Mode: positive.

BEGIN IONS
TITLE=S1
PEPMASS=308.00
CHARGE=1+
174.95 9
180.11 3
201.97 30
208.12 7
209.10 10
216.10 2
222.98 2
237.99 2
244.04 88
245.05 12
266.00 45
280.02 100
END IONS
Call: Likely inorganic or metal-containing ion. This scan alone may not settle the call. Elutes at 305 s. Collision energy 35.

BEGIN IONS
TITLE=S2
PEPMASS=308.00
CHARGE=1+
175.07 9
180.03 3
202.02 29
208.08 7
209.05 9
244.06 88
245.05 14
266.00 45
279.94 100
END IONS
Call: Likely inorganic or metal-containing ion. This scan alone may not settle the call. Elutes at 315 s. Collision energy 35.

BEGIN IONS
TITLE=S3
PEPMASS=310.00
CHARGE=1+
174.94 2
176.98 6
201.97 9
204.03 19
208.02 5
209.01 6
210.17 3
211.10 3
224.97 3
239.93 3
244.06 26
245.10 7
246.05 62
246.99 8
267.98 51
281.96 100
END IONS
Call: Likely inorganic or metal-containing ion. This scan alone may not settle the call. Elutes at 311 s. Collision energy 35.

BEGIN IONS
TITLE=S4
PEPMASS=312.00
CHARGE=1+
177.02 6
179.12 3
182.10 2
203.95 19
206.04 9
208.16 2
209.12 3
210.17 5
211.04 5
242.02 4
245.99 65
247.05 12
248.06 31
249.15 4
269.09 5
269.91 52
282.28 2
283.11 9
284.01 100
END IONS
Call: Likely inorganic or metal-containing ion. This scan alone may not settle the call. Elutes at 308 s. Collision energy 35.

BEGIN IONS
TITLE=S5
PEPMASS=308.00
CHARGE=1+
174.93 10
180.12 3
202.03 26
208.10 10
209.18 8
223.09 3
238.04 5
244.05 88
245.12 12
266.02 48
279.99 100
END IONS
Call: Likely inorganic or metal-containing ion. This scan alone may not settle the call. Elutes at 312 s. Collision energy 35.

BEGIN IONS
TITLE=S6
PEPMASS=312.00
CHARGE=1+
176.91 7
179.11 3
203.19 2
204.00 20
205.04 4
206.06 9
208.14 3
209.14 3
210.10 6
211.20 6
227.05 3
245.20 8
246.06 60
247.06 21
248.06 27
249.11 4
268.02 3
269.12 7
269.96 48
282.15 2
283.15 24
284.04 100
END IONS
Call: Likely inorganic or metal-containing ion. This scan alone may not settle the call. Elutes at 314 s. Collision energy 35.

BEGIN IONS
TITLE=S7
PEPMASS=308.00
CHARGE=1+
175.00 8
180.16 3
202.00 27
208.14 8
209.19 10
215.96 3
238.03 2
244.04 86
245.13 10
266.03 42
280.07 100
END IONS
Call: Likely inorganic or metal-containing ion. This scan alone may not settle the call. Elutes at 310 s. Collision energy 35.

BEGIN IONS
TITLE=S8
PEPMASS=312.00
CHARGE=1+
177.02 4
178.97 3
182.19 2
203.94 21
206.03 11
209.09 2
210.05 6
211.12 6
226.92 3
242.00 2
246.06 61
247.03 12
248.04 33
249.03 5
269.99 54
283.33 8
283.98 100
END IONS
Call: Likely inorganic or metal-containing ion. This scan alone may not settle the call. Elutes at 311 s. Collision energy 35.

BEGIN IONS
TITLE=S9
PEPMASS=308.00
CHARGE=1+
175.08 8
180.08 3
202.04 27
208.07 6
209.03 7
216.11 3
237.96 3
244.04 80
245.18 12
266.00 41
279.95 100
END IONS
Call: Likely inorganic or metal-containing ion. This scan alone may not settle the call. Elutes at 306 s. Collision energy 35.

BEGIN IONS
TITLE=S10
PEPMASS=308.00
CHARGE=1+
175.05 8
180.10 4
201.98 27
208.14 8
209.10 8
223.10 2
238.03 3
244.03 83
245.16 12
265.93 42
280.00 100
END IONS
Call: Likely inorganic or metal-containing ion. This scan alone may not settle the call. Elutes at 298 s. Collision energy 35.

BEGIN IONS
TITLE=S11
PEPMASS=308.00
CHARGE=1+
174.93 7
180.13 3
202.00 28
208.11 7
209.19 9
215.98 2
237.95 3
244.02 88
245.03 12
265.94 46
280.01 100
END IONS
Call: Likely inorganic or metal-containing ion. This scan alone may not settle the call. Elutes at 309 s. Collision energy 35.

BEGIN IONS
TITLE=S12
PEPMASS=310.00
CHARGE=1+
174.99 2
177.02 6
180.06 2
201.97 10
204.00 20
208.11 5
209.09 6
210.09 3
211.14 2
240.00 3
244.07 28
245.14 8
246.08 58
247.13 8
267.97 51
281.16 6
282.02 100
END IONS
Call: Likely inorganic or metal-containing ion. This scan alone may not settle the call. Elutes at 305 s. Collision energy 35.

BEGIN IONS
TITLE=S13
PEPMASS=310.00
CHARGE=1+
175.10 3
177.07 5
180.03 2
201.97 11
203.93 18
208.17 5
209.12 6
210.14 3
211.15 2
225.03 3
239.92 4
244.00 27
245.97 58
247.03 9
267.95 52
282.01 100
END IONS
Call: Likely inorganic or metal-containing ion. This scan alone may not settle the call. Elutes at 302 s. Collision energy 35.

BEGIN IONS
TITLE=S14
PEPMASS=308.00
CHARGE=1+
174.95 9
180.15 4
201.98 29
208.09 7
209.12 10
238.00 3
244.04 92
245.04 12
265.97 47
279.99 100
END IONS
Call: Likely inorganic or metal-containing ion. This scan alone may not settle the call. Elutes at 308 s. Collision energy 35.

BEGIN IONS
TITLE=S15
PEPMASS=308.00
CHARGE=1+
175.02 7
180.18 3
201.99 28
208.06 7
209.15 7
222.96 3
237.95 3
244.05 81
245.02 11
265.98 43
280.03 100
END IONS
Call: Likely inorganic or metal-containing ion. This scan alone may not settle the call. Elutes at 313 s. Collision energy 35.

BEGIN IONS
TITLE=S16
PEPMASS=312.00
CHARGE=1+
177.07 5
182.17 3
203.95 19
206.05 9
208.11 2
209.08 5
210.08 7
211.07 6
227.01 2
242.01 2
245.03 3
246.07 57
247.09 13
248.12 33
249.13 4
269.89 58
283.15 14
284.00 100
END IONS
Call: Likely inorganic or metal-containing ion. This scan alone may not settle the call. Elutes at 313 s. Collision energy 35.

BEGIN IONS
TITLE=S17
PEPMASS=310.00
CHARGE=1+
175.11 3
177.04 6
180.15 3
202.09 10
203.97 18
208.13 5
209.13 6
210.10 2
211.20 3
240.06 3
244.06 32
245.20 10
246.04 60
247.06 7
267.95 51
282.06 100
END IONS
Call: Likely inorganic or metal-containing ion. This scan alone may not settle the call. Elutes at 309 s. Collision energy 35.

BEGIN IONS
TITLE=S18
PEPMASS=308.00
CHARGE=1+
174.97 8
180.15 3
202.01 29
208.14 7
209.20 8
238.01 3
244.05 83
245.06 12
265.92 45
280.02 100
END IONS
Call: Likely inorganic or metal-containing ion. This scan alone may not settle the call. Elutes at 300 s. Collision energy 35.

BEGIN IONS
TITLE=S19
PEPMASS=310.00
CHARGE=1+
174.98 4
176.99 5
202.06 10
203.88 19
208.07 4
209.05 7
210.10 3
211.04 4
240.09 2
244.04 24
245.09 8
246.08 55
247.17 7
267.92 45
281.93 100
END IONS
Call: Likely inorganic or metal-containing ion. Elutes at 313 s. Collision energy 35.

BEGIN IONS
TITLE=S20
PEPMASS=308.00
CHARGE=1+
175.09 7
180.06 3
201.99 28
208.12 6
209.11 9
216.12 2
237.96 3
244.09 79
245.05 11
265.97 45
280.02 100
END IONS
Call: Likely inorganic or metal-containing ion. This scan alone may not settle the call. Elutes at 303 s. Collision energy 35.

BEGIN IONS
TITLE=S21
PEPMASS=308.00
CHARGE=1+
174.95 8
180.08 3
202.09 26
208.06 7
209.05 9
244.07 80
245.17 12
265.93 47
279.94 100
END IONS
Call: Likely inorganic or metal-containing ion. This scan alone may not settle the call. Elutes at 299 s. Collision energy 35.

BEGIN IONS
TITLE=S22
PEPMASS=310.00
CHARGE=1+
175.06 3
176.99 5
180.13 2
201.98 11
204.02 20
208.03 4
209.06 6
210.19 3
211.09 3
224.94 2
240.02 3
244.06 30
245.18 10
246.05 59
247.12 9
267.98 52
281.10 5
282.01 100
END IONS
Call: Likely inorganic or metal-containing ion. This scan alone may not settle the call. Elutes at 299 s. Collision energy 35.

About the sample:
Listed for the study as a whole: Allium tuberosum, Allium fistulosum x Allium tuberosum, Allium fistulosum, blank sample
MS platform: LTQ-FT (Thermo Fisher Scientific)
Sample metadata: organism: Allium tuberosum; cultivar: Kinumidori; tissue: leaf
Title: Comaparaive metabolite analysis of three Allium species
